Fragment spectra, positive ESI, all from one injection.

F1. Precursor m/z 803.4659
{70.0654, 92} [C4H8N+]
{72.0810, 34} [C4H10N+]
{84.0809, 10} [C5H10N+]
{86.0965, 100} [C5H12N+]
{120.0808, 88} [C8H10N+]
{129.1020, 9}
{143.1178, 25} [C7H15N2O+]
{157.0974, 17} [C7H13N2O2+]
{167.0815, 62} [C8H11N2O2+]
{171.1128, 31} [C8H15N2O2+]
{173.1286, 13} [C8H17N2O2+]
{185.0921, 62} [C8H13N2O3+]
{185.1649, 8} [C10H21N2O+]
{201.1237, 13} [C9H17N2O3+]
{217.1342, 10} [C13H17N2O+]
{245.1293, 8} [C14H17N2O2+]
{270.1807, 11} [C13H24N3O3+]
{280.1654, 40} [C14H22N3O3+]
{298.1756, 40} [C14H24N3O4+]
{314.1499, 15} [C17H20N3O3+]
{397.2445, 12}
{486.2920, 17} [C22H40N5O7+]
Annotation: Best ion formula, uncertain: C39H63N8O10+. It comes off at 219 s.

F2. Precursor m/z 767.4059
{70.0654, 100} [C4H8N+]
{72.0810, 40} [C4H10N+]
{84.0448, 13} [C4H6NO+]
{84.0809, 39} [C5H10N+]
{86.0965, 97} [C5H12N+]
{101.0710, 8} [C4H9N2O+]
{102.0548, 6} [C4H8NO2+]
{104.0527, 9}
{110.0714, 7} [C5H8N3+]
{120.0805, 32} [C8H10N+]
{129.1019, 23}
{136.0757, 8} [C8H10NO+]
{159.0915, 7} [C10H11N2+]
{169.0974, 5} [C8H13N2O2+]
{183.1494, 14} [C10H19N2O+]
{187.1083, 7}
{229.1558, 9} [C14H22NaO+]
{454.2096, 7}
{495.2331, 6}
{541.2401, 8}
{764.5416, 5}
{767.4026, 19} [C36H56N8NaO9+ precursor]
Annotation: Ion C36H56N8NaO9+, likely [M+Na]+ of C36H56N8O9; structure open. This ion alone may not settle the call. It comes off at 219 s.

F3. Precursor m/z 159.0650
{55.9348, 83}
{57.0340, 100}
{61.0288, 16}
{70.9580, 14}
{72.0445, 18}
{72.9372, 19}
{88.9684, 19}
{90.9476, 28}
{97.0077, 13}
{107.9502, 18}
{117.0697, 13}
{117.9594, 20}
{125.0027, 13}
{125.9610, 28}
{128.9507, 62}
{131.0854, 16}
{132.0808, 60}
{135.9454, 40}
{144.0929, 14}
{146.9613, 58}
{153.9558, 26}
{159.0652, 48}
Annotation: Best ion formula, uncertain: C7H11O4+. It comes off at 230 s.

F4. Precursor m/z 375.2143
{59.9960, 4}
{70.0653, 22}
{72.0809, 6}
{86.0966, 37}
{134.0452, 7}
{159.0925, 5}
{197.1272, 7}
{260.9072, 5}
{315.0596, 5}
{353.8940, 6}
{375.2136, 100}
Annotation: Low-mass fragments fit 86.0966 C5H12N+, 72.0809 C4H10N+, 70.0653 C4H8N+. Commonly read as 86.0966 (leucine or isoleucine immonium), 70.0653 (proline immonium), though other structures fit. It comes off at 232 s.

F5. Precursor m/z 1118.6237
{70.0654, 90} [C4H8N+]
{72.0810, 35} [C4H10N+]
{86.0965, 65} [C5H12N+]
{125.0708, 47} [C6H9N2O+]
{136.0759, 36} [C8H10NO+]
{147.0765, 23} [C5H11N2O3+]
{159.0918, 39} [C10H11N2+]
{171.1492, 15} [C9H19N2O+]
{199.1431, 9}
{199.1807, 48} [C11H23N2O+]
{213.1596, 16} [C11H21N2O2+]
{227.1753, 100} [C12H23N2O2+]
{235.1434, 8} [C13H19N2O2+]
{248.1237, 34} [C9H18N3O5+]
{256.1461, 39} [C17H20O2+•]
{263.1393, 18} [C14H19N2O3+]
{277.1537, 10} [C15H21N2O3+]
{284.1396, 61} [C16H18N3O2+]
{326.2445, 36} [C17H32N3O3+]
{385.1876, 18}
{425.3105, 8}
{531.2546, 46}
Annotation: Ion C56H84N11O13+, likely [M+H]+ of C56H83N11O13; structure open. Class: Polypeptides. It comes off at 228 s.
Possible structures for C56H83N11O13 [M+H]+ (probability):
  CC(C)CC(N)C(=O)NC(CC(C)C)C(=O)NC(C(=O)NC(C(=O)NC(Cc1ccc(O)cc1)C(=O)N1CCCC1C(=O)NC(Cc1c[nH]c2ccccc12)C(=O)NC(C(=O)NC(CCC(N)=O)C(=O)O)C(C)O)C(C)C)C(C)C (in silico): 0.16
  other: 0.84

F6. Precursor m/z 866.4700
{56.0499, 7} [C3H6N+]
{70.0654, 100} [C4H8N+]
{72.0810, 62} [C4H10N+]
{74.0601, 7} [C3H8NO+]
{84.0445, 23} [C4H6NO+]
{84.0810, 52} [C5H10N+]
{86.0964, 88} [C5H12N+]
{87.0553, 7} [C3H7N2O+]
{101.0708, 9} [C4H9N2O+]
{102.0549, 5} [C4H8NO2+]
{110.0712, 32} [C5H8N3+]
{120.0805, 40} [C8H10N+]
{129.1021, 53}
{136.0753, 6} [C8H10NO+]
{169.1340, 6} [C9H17N2O+]
{173.1280, 6} [C8H17N2O2+]
{187.1070, 6} [C8H15N2O3+]
{197.1294, 6}
{254.2817, 5}
{308.8365, 5}
{339.8575, 5}
{503.9948, 5}
Annotation: Best ion formula, uncertain: C41H65N9NaO10+. This ion alone may not settle the call. It comes off at 228 s.

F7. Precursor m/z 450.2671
{70.0653, 16} [C4H8N+]
{72.0811, 7} [C4H10N+]
{86.0964, 39} [C5H12N+]
{107.0856, 13} [C8H11+]
{120.0808, 7} [C8H10N+]
{121.1007, 7} [C9H13+]
{126.0219, 74} [C2H8NO3S+]
{133.1010, 22} [C10H13+]
{135.1168, 53} [C10H15+]
{147.1168, 79} [C11H15+]
{149.1326, 33} [C11H17+]
{161.1325, 100} [C12H17+]
{163.1115, 13} [C11H15O+]
{175.1487, 15} [C13H19+]
{177.1272, 31} [C12H17O+]
{187.1478, 12} [C14H19+]
{201.1636, 20} [C15H21+]
{208.0645, 23} [C7H14NO4S+]
{302.1418, 7} [C14H24NO4S+ (loss of C11H16)]
{307.2412, 15} [C23H31+ (loss of C2H9NO4S)]
{325.2528, 24} [C23H33O+ (loss of C2H7NO3S)]
{450.2674, 47} [C25H40NO4S+ precursor]
Annotation: Tentatively CC(CC(=O)NCCS(=O)(=O)O)C1CCC2C3C(O)CC4CC(O)CCC4(C)C3CCC12C or a related isomer (C25H43NO6S, [M+H-2H2O]+). Class: Steroids and steroid derivatives. It comes off at 225 s.

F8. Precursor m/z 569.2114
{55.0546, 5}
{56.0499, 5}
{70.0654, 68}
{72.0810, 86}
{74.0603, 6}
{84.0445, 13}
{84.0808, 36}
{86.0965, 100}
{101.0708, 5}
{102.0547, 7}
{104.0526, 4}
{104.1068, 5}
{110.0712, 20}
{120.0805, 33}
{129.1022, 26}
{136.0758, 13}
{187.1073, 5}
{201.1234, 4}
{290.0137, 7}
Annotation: Low-mass fragments fit 136.0758 C8H10NO+, 120.0805 C8H10N+, 110.0712 C5H8N3+, 102.0547 C4H8NO2+, 86.0965 C5H12N+, 84.0808 C5H10N+, 84.0445 C4H6NO+, 74.0603 C3H8NO+, 72.0810 C4H10N+, 70.0654 C4H8N+, 55.0546 C4H7+. Commonly read as 120.0805 (phenylalanine immonium), 110.0712 (histidine immonium), 84.0808 (lysine or pipecolate immonium), though other structures fit. It comes off at 222 s.

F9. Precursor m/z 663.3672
{56.0499, 9} [C3H6N+]
{70.0654, 86} [C4H8N+]
{72.0810, 38} [C4H10N+]
{74.0603, 23} [C3H8NO+]
{84.0445, 15} [C4H6NO+]
{84.0808, 27} [C5H10N+]
{86.0964, 100} [C5H12N+]
{87.0998, 6}
{102.0554, 8} [C4H8NO2+]
{104.0528, 8}
{110.0713, 20} [C5H8N3+]
{119.0816, 12} [C4H11N2O2+]
{120.0808, 31} [C8H10N+]
{129.1022, 28}
{136.0756, 12} [C8H10NO+]
{195.0757, 5} [C9H11N2O3+]
{308.1574, 14}
{354.1642, 5} [C14H25N3NaO6+]
{407.2253, 20}
{453.2316, 9}
{550.2852, 30}
{663.3707, 55} [C30H52N6NaO9+ precursor]
Annotation: Best ion formula, uncertain: C30H52N6NaO9+. This ion alone may not settle the call. It comes off at 226 s.

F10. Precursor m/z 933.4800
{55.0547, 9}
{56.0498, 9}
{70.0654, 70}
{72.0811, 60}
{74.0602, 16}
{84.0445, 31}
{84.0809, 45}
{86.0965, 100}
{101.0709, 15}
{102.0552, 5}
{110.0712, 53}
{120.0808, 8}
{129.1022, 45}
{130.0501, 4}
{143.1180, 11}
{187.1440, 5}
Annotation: Low-mass fragments fit 143.1180 C7H15N2O+, 120.0808 C8H10N+, 110.0712 C5H8N3+, 102.0552 C4H8NO2+, 101.0709 C4H9N2O+, 86.0965 C5H12N+, 84.0809 C5H10N+, 84.0445 C4H6NO+, 74.0602 C3H8NO+, 72.0811 C4H10N+, 70.0654 C4H8N+, 56.0498 C3H6N+, 55.0547 C4H7+. Commonly read as 110.0712 (histidine immonium), 86.0965 (leucine or isoleucine immonium), 84.0809 (lysine or pipecolate immonium), though other structures fit. It comes off at 219 s.

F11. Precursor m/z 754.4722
{56.0499, 6} [C3H6N+]
{70.0654, 100} [C4H8N+]
{72.0811, 26} [C4H10N+]
{84.0445, 8} [C4H6NO+]
{84.0808, 18} [C5H10N+]
{86.0965, 83} [C5H12N+]
{102.0550, 9} [C4H8NO2+]
{110.0710, 14} [C5H8N3+]
{120.0808, 15} [C8H10N+]
{129.1024, 16}
{136.0756, 8} [C8H10NO+]
{155.0815, 30} [C7H11N2O2+]
{183.1489, 13} [C10H19N2O+]
{187.0714, 10} [C7H11N2O4+]
{199.1805, 22} [C11H23N2O+]
{201.1232, 11} [C9H17N2O3+]
{227.1753, 15} [C12H23N2O2+]
{243.1341, 19} [C11H19N2O4+]
{284.1236, 21} [C12H18N3O5+]
{326.1708, 6} [C15H24N3O5+]
{415.2189, 47} [C18H31N4O7+]
Annotation: Ion C36H64N7O10+, likely [M+H]+ of C36H63N7O10; structure open. This scan alone may not settle the call. It comes off at 221 s.

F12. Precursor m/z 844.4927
{70.0654, 37} [C4H8N+]
{72.0811, 49} [C4H10N+]
{84.0447, 11} [C4H6NO+]
{84.0809, 24} [C5H10N+]
{86.0965, 100} [C5H12N+]
{110.0713, 10} [C5H8N3+]
{120.0810, 16} [C8H10N+]
{127.0865, 38} [C6H11N2O+]
{129.1023, 18}
{130.0652, 9} [C9H8N+]
{136.0763, 8} [C8H10NO+]
{159.0919, 30} [C10H11N2+]
{171.1132, 8} [C8H15N2O2+]
{173.1288, 6} [C8H17N2O2+]
{187.0863, 16} [C11H11N2O+]
{202.0821, 7} [C7H12N3O4+]
{258.1610, 12}
{269.1608, 8} [C12H21N4O3+]
{286.1556, 30} [C16H20N3O2+]
{297.1553, 13}
{315.1670, 9}
Annotation: Best ion formula, uncertain: C41H66N9O10+. Class: Polypeptides. This scan alone may not settle the call. It comes off at 228 s.

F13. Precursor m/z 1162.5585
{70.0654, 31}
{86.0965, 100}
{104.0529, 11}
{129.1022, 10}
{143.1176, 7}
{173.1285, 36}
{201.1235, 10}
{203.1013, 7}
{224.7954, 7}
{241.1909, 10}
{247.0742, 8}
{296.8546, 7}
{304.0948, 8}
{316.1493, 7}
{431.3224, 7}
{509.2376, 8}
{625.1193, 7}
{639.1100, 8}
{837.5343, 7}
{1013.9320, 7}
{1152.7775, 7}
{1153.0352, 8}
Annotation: Low-mass fragments fit 173.1285 C8H17N2O2+, 143.1176 C7H15N2O+, 86.0965 C5H12N+, 70.0654 C4H8N+. Commonly read as 86.0965 (leucine or isoleucine immonium), 70.0654 (proline immonium), though other structures fit. It comes off at 225 s.

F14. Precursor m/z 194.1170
{58.0656, 18} [C3H8N+ (loss of C8H8O2)]
{107.0490, 4} [C7H7O+ (loss of C4H9NO)]
{135.0439, 71} [C8H7O2+ (loss of C3H9N)]
{194.1175, 100} [C11H16NO2+ precursor]
Annotation: [M]+ of C11H16NO2; best candidate, uncertain: (4-carboxyphenyl)methyl-trimethylazanium, C[N+](C)(C)Cc1ccc(C(=O)O)cc1. It comes off at 227 s.
Possible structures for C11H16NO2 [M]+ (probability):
  (4-carboxyphenyl)methyl-trimethylazanium, C[N+](C)(C)Cc1ccc(C(=O)O)cc1: 0.58
  (3-carboxyphenyl)methyl-trimethylazanium, C[N+](C)(C)Cc1cccc(C(=O)O)c1: 0.06
  other: 0.36

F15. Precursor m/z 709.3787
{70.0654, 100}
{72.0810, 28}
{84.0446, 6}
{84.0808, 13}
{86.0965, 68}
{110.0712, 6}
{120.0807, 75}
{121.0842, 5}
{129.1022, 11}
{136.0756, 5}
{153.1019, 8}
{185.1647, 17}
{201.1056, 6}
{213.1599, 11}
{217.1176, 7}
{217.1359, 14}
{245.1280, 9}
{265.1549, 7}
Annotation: Low-mass fragments fit 153.1019 C8H13N2O+, 120.0807 C8H10N+, 110.0712 C5H8N3+, 86.0965 C5H12N+, 84.0808 C5H10N+, 84.0446 C4H6NO+, 72.0810 C4H10N+, 70.0654 C4H8N+. Commonly read as 120.0807 (phenylalanine immonium), 86.0965 (leucine or isoleucine immonium), 70.0654 (proline immonium), though other structures fit. It comes off at 223 s.

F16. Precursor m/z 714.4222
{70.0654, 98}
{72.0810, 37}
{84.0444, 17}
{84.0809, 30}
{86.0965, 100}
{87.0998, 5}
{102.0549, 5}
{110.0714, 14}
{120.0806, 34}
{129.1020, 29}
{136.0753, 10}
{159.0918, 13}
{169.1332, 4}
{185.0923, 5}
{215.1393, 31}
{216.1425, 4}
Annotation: Low-mass fragments fit 159.0918 C10H11N2+, 136.0753 C8H10NO+, 120.0806 C8H10N+, 110.0714 C5H8N3+, 86.0965 C5H12N+, 84.0809 C5H10N+, 84.0444 C4H6NO+, 72.0810 C4H10N+, 70.0654 C4H8N+. Commonly read as 120.0806 (phenylalanine immonium), 86.0965 (leucine or isoleucine immonium), 84.0809 (lysine or pipecolate immonium), though other structures fit. It comes off at 220 s.

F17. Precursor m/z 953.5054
{56.0499, 8} [C3H6N+]
{70.0654, 100} [C4H8N+]
{72.0810, 38} [C4H10N+]
{84.0444, 25} [C4H6NO+]
{84.0809, 36} [C5H10N+]
{86.0965, 72} [C5H12N+]
{91.9259, 8}
{101.0707, 10} [C4H9N2O+]
{110.0716, 20} [C5H8N3+]
{120.0808, 36} [C8H10N+]
{129.1024, 35}
{159.0909, 13} [C10H11N2+]
{187.1440, 7} [C9H19N2O2+]
{302.1477, 9}
{309.1548, 8}
{353.0268, 7}
{355.1594, 11}
{480.2597, 9}
{594.3015, 8}
{640.3015, 7}
{727.3391, 8}
{953.5095, 8} [C44H70N10NaO12+ precursor]
Annotation: Ion C44H70N10NaO12+, likely [M+Na]+ of C44H70N10O12; structure open. This ion alone may not settle the call. It comes off at 229 s.

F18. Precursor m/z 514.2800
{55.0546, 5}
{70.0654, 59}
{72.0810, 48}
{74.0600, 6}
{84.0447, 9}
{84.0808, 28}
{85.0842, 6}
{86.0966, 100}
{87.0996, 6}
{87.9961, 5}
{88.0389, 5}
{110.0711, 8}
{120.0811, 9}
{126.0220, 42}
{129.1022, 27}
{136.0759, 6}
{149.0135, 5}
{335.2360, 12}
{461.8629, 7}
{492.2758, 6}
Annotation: Low-mass fragments fit 136.0759 C8H10NO+, 120.0811 C8H10N+, 110.0711 C5H8N3+, 88.0389 C3H6NO2+, 86.0966 C5H12N+, 84.0808 C5H10N+, 84.0447 C4H6NO+, 74.0600 C3H8NO+, 72.0810 C4H10N+, 70.0654 C4H8N+. Commonly read as 86.0966 (leucine or isoleucine immonium), 84.0808 (lysine or pipecolate immonium), 70.0654 (proline immonium), though other structures fit. It comes off at 232 s.

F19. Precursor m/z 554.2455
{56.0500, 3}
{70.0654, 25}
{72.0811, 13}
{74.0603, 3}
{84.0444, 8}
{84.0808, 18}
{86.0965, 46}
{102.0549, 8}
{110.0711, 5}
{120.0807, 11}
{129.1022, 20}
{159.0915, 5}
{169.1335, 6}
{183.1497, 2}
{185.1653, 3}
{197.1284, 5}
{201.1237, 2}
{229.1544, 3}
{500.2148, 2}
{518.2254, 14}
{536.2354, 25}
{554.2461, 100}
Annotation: Mass differences fit H2O to 536.2354, 2 H2O to 518.2254. Low-mass fragments fit 169.1335 C9H17N2O+, 159.0915 C10H11N2+, 120.0807 C8H10N+, 110.0711 C5H8N3+, 102.0549 C4H8NO2+, 86.0965 C5H12N+, 84.0808 C5H10N+, 84.0444 C4H6NO+, 74.0603 C3H8NO+, 72.0811 C4H10N+, 70.0654 C4H8N+, 56.0500 C3H6N+. Commonly read as 120.0807 (phenylalanine immonium), 86.0965 (leucine or isoleucine immonium), 84.0808 (lysine or pipecolate immonium), though other structures fit. Candidate ion formulas, none certain: C27H37N3NaO8+ (100% of fragment height). It comes off at 224 s.

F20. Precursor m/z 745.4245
{70.0654, 27} [C4H8N+]
{72.0810, 23} [C4H10N+]
{84.0808, 9} [C5H10N+]
{86.0965, 100} [C5H12N+]
{110.0714, 7} [C5H8N3+]
{120.0808, 7} [C8H10N+]
{129.1024, 9}
{130.0651, 7} [C9H8N+]
{155.1178, 6} [C8H15N2O+]
{159.0916, 33} [C10H11N2+]
{170.0601, 6} [C11H8NO+]
{173.1288, 11} [C8H17N2O2+]
{184.0719, 6} [C7H10N3O3+]
{187.0865, 14} [C11H11N2O+]
{200.1436, 12} [C14H18N+]
{202.0823, 8} [C7H12N3O4+]
{255.1492, 19} [C16H19N2O+]
{269.1610, 11} [C12H21N4O3+]
{272.1756, 28} [C16H22N3O+]
{287.1713, 6} [C12H23N4O4+]
{297.1544, 10} [C12H25O8+]
{315.1658, 7}
Annotation: Best ion formula, uncertain: C36H57N8O9+. It comes off at 220 s.

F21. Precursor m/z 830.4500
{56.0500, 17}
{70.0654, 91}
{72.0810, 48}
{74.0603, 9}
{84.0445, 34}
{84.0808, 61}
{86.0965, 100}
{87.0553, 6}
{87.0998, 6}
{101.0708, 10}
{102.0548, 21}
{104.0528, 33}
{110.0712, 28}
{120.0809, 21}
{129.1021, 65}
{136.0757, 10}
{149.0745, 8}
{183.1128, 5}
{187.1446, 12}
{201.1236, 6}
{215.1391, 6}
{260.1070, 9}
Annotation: Low-mass fragments fit 136.0757 C8H10NO+, 120.0809 C8H10N+, 110.0712 C5H8N3+, 102.0548 C4H8NO2+, 101.0708 C4H9N2O+, 87.0553 C3H7N2O+, 86.0965 C5H12N+, 84.0808 C5H10N+, 84.0445 C4H6NO+, 74.0603 C3H8NO+, 72.0810 C4H10N+, 70.0654 C4H8N+, 56.0500 C3H6N+. Commonly read as 120.0809 (phenylalanine immonium), 110.0712 (histidine immonium), 86.0965 (leucine or isoleucine immonium), though other structures fit. It comes off at 231 s.

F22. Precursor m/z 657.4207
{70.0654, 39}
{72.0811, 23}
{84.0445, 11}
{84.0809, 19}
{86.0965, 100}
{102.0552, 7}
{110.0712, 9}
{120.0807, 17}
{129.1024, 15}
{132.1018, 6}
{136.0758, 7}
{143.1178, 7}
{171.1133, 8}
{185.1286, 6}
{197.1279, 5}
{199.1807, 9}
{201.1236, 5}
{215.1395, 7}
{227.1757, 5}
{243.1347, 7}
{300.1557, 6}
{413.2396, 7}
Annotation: Low-mass fragments fit 171.1133 C8H15N2O2+, 143.1178 C7H15N2O+, 136.0758 C8H10NO+, 132.1018 C6H14NO2+, 120.0807 C8H10N+, 110.0712 C5H8N3+, 102.0552 C4H8NO2+, 86.0965 C5H12N+, 84.0809 C5H10N+, 84.0445 C4H6NO+, 72.0811 C4H10N+, 70.0654 C4H8N+. Commonly read as 120.0807 (phenylalanine immonium), 86.0965 (leucine or isoleucine immonium), 84.0809 (lysine or pipecolate immonium), though other structures fit. Candidate ion formulas, none certain: C36H57N4O7+ (100% of fragment height). It comes off at 219 s.

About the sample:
Organism or sample type: Mus musculus
Mass spectrometer: Q Exactive
Material: duodenum
Extract: methanol-water (1:1)
Method: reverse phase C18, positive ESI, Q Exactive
Dataset: ABX 3D Mouse Plates 1-16
Tags: 3DMouse
